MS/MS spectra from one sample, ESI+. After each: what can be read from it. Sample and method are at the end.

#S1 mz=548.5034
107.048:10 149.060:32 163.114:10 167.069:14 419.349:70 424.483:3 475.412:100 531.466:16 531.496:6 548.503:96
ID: The ion is C35H66NO3+. This scan alone may not settle the call. Eluted at 492 s.

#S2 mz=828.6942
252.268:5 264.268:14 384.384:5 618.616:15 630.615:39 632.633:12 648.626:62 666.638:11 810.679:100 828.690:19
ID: The ion is C48H94NO9+. This scan alone may not settle the call. Eluted at 493 s.

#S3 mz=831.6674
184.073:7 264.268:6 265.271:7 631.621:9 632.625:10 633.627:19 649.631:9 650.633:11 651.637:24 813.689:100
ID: Tentative composition C49H92NaO8+. Another ion of the same compound would help confirm this. Eluted at 493 s.

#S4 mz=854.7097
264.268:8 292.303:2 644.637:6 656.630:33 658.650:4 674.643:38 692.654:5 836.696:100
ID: Tentatively the lipid HexCer 44:2;O3 (C50H95NO9, [M+H]+). (p = 0.51). Eluted at 493 s.
Assigned peaks: 836.696 C50H94NO8+ (loss of H2O); 692.654 C44H86NO4+ (loss of C6H10O5); 674.643 C44H84NO3+ (loss of C6H12O6); 658.650 C44H84NO2+ (loss of C6H12O7); 644.637 C43H82NO2+; 264.268 C18H34N+

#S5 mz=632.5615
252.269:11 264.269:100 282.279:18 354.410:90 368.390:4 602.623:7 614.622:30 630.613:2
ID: Ranked ion formulas (unconfirmed): C40H74NO4+ (75% of fragment height). Under C40H74NO4+: main product ions: 354.410 C24H52N+, 282.279 C18H36NO+, 264.269 C18H34N+, 252.269 C17H34N+. Eluted at 500 s.

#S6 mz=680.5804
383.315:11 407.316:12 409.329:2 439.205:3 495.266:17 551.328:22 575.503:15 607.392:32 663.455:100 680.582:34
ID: Tentative composition C41H78NO6+. This scan alone may not settle the call. Some main peaks are unassigned, so the spectrum may be mixed. Eluted at 511 s.

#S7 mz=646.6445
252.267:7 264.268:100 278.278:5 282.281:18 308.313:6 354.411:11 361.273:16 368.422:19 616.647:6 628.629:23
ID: Likely formula C43H85NO3 ([M+H-H2O]+, ion C43H84NO2+). Likely class: Sphingolipids. This scan alone may not settle the call. (p = 0.86). Eluted at 515 s.
Assigned peaks: 354.411 C24H52N+; 282.281 C18H36NO+; 264.268 C18H34N+

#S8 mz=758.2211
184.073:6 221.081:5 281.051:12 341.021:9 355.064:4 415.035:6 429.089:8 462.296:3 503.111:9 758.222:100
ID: Reads as siloxane background ion. This scan alone may not settle the call. (p = 0.93). Eluted at 516 s.

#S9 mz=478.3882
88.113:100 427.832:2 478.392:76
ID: Tentative composition C29H52NO4+. Eluted at 518 s.

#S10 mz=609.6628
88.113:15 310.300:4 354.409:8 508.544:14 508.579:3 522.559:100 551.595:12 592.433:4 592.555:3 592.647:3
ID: Reads as inorganic or metal-containing ion. (p = 0.80). Eluted at 518 s.

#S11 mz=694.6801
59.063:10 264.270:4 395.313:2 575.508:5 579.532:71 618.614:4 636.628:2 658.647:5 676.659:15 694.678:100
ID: Reads as inorganic or metal-containing ion. This scan alone may not settle the call. (p = 0.78). Eluted at 520 s.

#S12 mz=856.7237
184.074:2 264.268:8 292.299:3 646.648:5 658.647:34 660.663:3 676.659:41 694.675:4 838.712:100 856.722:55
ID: Tentatively the lipid HexCer 44:1;O3 (C50H97NO9, [M+H]+). (p = 0.50). Eluted at 521 s.
Assigned peaks: 856.722 C50H98NO9+ (precursor); 838.712 C50H96NO8+ (loss of H2O); 676.659 C44H86NO3+ (loss of C6H12O6); 646.648 C43H84NO2+; 264.268 C18H34N+

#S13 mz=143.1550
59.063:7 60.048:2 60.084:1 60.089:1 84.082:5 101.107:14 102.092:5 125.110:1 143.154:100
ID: Mass differences fit C3H6 to 101.107, C3H9N to 84.082. Small ions: 101.107 C5H13N2+. Eluted at 522 s.

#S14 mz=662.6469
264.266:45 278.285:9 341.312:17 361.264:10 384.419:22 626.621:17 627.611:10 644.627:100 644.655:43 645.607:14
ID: Tentative composition C43H84NO3+. This scan alone may not settle the call. Eluted at 523 s.

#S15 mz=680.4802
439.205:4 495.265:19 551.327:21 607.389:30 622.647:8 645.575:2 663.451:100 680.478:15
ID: Tentative composition C42H67NO4P+. Another ion of the same compound would help confirm this. Eluted at 524 s.

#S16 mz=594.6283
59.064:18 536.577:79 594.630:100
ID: Reads as inorganic or metal-containing ion. (p = 0.80). Eluted at 529 s.

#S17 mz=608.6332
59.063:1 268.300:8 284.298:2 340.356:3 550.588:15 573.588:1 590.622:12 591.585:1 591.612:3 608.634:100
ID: Likely formula C40H81NO2 ([M+H]+, ion C40H82NO2+). Likely class: Fatty Acyls. This scan alone may not settle the call. (p = 0.93). Eluted at 538 s.
Chance of each structure for C40H81NO2 [M+H]+: N-[(2S,3R)-3-hydroxyoctadecan-2-yl]docosanamide, CCCCCCCCCCCCCCCCCCCCCC(=O)NC(C)C(O)CCCCCCCCCCCCCCC: 0.30; CCCCCCCCCCCCCCCCCCCCCC(=O)NC(CO)CCCCCCCCCCCCCCCC (in silico): 0.04; not listed: 0.66
Assigned peaks: 608.634 C40H82NO2+ (precursor); 591.612 C40H79O2+ (loss of NH3); 590.622 C40H80NO+ (loss of H2O); 268.300 C18H38N+

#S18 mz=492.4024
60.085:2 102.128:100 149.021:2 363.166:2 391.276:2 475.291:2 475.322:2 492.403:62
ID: Tentative composition C30H54NO4+. This scan alone may not settle the call. (p = 0.72). Eluted at 541 s.
Assigned peaks: 492.403 C30H54NO4+ (precursor); 102.128 C6H16N+

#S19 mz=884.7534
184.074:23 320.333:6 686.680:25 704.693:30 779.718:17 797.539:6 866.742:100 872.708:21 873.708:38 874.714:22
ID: The ion is C52H102NO9+. Eluted at 542 s.

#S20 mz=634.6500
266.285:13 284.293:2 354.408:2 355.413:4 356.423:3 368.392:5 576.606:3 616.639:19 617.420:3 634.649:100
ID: Tentative composition C42H84NO2+. Another ion of the same compound would help confirm this. (p = 0.79). Eluted at 543 s.
Assigned peaks: 634.649 C42H84NO2+ (precursor); 616.639 C42H82NO+ (loss of H2O); 576.606 C39H78NO+ (loss of C3H6O); 266.285 C18H36N+

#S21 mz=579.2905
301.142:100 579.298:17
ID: The ion is C32H44NaO8+. This scan alone may not settle the call. (p = 0.92). Eluted at 546 s.
Assigned peaks: 579.298 C32H44NaO8+ (precursor); 301.142 C16H22NaO4+

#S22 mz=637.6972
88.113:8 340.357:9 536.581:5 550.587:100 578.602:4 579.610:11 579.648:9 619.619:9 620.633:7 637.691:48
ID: Reads as inorganic or metal-containing ion. (p = 0.80). Eluted at 546 s.

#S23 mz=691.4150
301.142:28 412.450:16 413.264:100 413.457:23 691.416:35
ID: Tentative composition C40H60NaO8+. This scan alone may not settle the call. Eluted at 547 s.

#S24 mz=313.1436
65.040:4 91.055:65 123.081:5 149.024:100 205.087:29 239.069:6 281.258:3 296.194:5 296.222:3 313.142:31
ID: [M+H]+ of C19H20O4; probably Benzyl butyl phthalate, CCCCOC(=O)c1ccccc1C(=O)OCc1ccccc1 or a near isomer. Likely class: Benzene and substituted derivatives. (p = 0.71). Eluted at 553 s.
Chance of each structure for C19H20O4 [M+H]+: Benzyl butyl phthalate, CCCCOC(=O)c1ccccc1C(=O)OCc1ccccc1: 0.71; not listed: 0.29
Assigned peaks: 313.142 C19H21O4+ (precursor); 205.087 C12H13O3+ (loss of C7H8O); 149.024 C8H5O3+ (loss of C11H16O); 123.081 C8H11O+ (loss of C11H10O3); 91.055 C7H7+

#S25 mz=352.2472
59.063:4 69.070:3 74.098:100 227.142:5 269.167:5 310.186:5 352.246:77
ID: The ion is C20H34NO4+. This scan alone may not settle the call. Eluted at 553 s.

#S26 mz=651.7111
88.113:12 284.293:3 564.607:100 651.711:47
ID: Reads as inorganic or metal-containing ion. This scan alone may not settle the call. (p = 0.76). Eluted at 554 s.

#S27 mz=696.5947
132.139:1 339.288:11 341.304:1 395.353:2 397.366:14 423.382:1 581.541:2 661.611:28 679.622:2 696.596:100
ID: Tentative composition C45H78NO4+. This scan alone may not settle the call. Eluted at 554 s.

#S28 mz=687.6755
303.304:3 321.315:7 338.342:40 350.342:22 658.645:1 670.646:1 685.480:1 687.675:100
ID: Tentative composition C45H87N2O2+. (p = 0.42). Eluted at 561 s.
Assigned peaks: 687.675 C45H87N2O2+ (precursor); 350.342 C23H44NO+; 338.342 C22H44NO+; 321.315 C22H41O+; 303.304 C22H39+

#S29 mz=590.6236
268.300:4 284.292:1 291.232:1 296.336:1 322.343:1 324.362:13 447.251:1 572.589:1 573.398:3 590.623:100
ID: Tentative composition C40H80NO+. (p = 0.85). Eluted at 564 s.
Chance of each structure for C40H79NO [M+H]+: N-[(E)-docos-13-enyl]octadecanamide, CCCCCCCCC=CCCCCCCCCCCCCNC(=O)CCCCCCCCCCCCCCCCC: 0.42; N-[(Z)-octadec-9-enyl]docosanamide, CCCCCCCCC=CCCCCCCCCNC(=O)CCCCCCCCCCCCCCCCCCCCC: 0.21; not listed: 0.37
Assigned peaks: 590.623 C40H80NO+ (precursor); 324.362 C22H46N+; 268.300 C18H38N+

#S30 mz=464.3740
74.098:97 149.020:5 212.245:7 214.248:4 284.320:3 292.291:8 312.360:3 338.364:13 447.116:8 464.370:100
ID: The ion is C28H50NO4+. This scan alone may not settle the call. (p = 0.92). Eluted at 566 s.
Assigned peaks: 464.370 C28H50NO4+ (precursor); 74.098 C4H12N+

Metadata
Species: Mus musculus
This injection: strain: C57BL/6; time: 24 weeks of age; material: dorsal root ganglia; treatment: high-fat diet plus streptozotocin, diet reversed to control
Data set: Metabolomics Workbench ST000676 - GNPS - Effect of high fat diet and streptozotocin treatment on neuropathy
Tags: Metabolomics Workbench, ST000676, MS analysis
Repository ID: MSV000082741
